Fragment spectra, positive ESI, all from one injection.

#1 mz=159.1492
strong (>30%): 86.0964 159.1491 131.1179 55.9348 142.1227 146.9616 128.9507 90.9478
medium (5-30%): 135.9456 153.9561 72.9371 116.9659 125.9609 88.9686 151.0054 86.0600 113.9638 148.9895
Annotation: Likely C3:0 Cadaverine, CCC(=O)NCCCCCN (C8H18N2O, [M+H]+). Much of the strong signal is not assigned to this ion. Observed at 5.6 min.

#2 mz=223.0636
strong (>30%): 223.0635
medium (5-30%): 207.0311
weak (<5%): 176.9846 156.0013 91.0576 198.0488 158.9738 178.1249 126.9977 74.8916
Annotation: Reads as siloxane background ion. This scan alone may not settle the call. (p = 0.93). Observed at 5.7 min.

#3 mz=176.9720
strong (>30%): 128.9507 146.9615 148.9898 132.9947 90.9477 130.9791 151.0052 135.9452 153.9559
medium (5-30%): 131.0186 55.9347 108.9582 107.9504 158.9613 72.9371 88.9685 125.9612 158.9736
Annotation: Reads as inorganic or metal-containing ion. (p = 0.65). Observed at 5.7 min.

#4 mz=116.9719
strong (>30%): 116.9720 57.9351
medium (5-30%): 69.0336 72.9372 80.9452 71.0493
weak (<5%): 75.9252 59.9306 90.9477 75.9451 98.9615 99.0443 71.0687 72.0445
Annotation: Reads as inorganic or metal-containing ion. (p = 0.80). Observed at 5.7 min.

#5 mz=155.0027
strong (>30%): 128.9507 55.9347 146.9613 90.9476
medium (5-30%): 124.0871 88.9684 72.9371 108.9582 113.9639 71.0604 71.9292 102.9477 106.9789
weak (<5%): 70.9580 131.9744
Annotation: Reads as inorganic or metal-containing ion. (p = 0.80). Observed at 5.7 min.

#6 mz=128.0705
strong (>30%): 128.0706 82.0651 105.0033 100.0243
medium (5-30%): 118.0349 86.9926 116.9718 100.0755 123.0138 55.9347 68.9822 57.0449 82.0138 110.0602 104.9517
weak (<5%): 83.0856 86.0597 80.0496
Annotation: Tentative composition C6H10NO2+. Observed at 5.7 min.

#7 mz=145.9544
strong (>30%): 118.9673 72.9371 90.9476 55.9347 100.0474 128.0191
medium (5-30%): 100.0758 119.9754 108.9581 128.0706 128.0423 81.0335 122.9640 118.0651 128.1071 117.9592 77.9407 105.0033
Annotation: Reads as inorganic or metal-containing ion. (p = 0.80). Observed at 5.7 min.

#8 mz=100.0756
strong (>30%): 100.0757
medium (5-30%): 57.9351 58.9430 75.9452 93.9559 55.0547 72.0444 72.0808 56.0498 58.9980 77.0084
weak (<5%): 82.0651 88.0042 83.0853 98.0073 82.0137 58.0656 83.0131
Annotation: Tentative composition C5H10NO+. Observed at 5.7 min.

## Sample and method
Species: Homo sapiens
Sample: material: serum (reference material SRM 909c); method: LC-MS/MS positive, data-dependent MS2 setting IE1
Dataset: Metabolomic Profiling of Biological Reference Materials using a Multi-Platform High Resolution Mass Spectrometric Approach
